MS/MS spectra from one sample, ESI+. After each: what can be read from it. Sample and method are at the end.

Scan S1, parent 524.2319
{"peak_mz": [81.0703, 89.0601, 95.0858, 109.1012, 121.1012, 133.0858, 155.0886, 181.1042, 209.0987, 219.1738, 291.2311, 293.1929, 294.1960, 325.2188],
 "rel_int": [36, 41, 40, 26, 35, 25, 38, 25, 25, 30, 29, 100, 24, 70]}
By mass alone: 133.0858 C6H13O3+, 121.1012 C9H13+, 109.1012 C8H13+, 95.0858 C7H11+, 89.0601 C4H9O2+, 81.0703 C6H9+. No confident formula. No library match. Eluted at 61.9 min.

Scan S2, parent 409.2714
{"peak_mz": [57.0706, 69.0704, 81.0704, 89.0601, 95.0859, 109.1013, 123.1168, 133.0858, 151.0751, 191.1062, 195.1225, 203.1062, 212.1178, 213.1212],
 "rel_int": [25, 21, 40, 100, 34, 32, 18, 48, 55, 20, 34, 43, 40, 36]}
[M+K]+ of C22H42O4; best candidate, uncertain: Di(2-ethylhexyl) adipate, CCCCC(CC)COC(=O)CCCCC(=O)OCC(CC)CCCC. This ion alone may not settle the call. Eluted at 61.9 min.
Peak assignments: 151.0751: C9H11O2+; 123.1168: C9H15+; 109.1013: C8H13+; 95.0859: C7H11+; 81.0704: C6H9+; 69.0704: C5H9+; 57.0706: C4H9+

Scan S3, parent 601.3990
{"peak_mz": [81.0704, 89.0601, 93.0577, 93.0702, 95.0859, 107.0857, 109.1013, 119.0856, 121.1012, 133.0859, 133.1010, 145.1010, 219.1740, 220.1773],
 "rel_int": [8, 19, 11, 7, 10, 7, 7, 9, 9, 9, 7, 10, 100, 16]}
By mass alone: 145.1010 C11H13+, 133.1010 C10H13+, 133.0859 C6H13O3+, 121.1012 C9H13+, 119.0856 C9H11+, 109.1013 C8H13+, 107.0857 C8H11+, 95.0859 C7H11+, 93.0702 C7H9+, 89.0601 C4H9O2+, 81.0704 C6H9+. Formula candidates: C38H53N2O4+ (90% of fragment height). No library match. Eluted at 61.9 min.

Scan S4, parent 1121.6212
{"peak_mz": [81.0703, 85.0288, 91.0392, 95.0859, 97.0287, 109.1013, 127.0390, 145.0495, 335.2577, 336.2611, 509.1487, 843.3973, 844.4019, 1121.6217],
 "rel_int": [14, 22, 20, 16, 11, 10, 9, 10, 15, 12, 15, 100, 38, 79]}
By mass alone: 145.0495 C6H9O4+, 127.0390 C6H7O3+, 109.1013 C8H13+, 97.0287 C5H5O2+, 95.0859 C7H11+, 91.0392 C3H7O3+, 85.0288 C4H5O2+, 81.0703 C6H9+. No confident formula. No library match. Eluted at 61.9 min.

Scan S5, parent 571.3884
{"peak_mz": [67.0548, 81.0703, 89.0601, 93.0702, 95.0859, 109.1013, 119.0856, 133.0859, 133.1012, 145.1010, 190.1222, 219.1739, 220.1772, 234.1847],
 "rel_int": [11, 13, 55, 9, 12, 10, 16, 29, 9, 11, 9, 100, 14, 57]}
By mass alone: 145.1010 C11H13+, 133.1012 C10H13+, 133.0859 C6H13O3+, 119.0856 C9H11+, 109.1013 C8H13+, 95.0859 C7H11+, 93.0702 C7H9+, 89.0601 C4H9O2+, 81.0703 C6H9+. No confident formula. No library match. Eluted at 61.9 min.

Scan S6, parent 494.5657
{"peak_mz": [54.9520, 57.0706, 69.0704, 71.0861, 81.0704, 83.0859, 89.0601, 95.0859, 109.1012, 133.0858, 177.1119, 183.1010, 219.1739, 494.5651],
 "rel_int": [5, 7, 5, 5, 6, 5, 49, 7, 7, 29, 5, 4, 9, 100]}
By mass alone: 133.0858 C6H13O3+, 109.1012 C8H13+, 95.0859 C7H11+, 89.0601 C4H9O2+, 83.0859 C6H11+, 81.0704 C6H9+, 69.0704 C5H9+. No confident formula. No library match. Eluted at 61.9 min.

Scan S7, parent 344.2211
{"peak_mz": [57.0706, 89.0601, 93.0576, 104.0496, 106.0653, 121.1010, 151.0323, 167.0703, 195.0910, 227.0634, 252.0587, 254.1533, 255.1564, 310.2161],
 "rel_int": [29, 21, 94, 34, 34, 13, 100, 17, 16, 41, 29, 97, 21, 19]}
By mass alone: 121.1010 C9H13+, 106.0653 C7H8N+, 104.0496 C7H6N+, 89.0601 C4H9O2+. No confident formula. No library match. Eluted at 61.9 min.

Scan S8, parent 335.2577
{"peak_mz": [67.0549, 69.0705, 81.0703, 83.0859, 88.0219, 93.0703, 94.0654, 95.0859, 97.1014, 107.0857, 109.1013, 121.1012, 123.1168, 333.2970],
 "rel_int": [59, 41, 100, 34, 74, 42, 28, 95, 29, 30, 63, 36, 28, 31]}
By mass alone: 123.1168 C9H15+, 121.1012 C9H13+, 109.1013 C8H13+, 107.0857 C8H11+, 97.1014 C7H13+, 95.0859 C7H11+, 94.0654 C6H8N+, 93.0703 C7H9+, 83.0859 C6H11+, 81.0703 C6H9+. No confident formula. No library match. Eluted at 62.0 min.

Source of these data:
Source: Nelumbo nucifera
MS platform: Q Exactive
Study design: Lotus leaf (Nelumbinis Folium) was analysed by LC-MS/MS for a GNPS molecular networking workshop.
Sample: material: leaf; method: Q Exactive
Dataset: Workshop molecular network
Tags: Lotus leaf (Nelumbinis Folium), GNPS
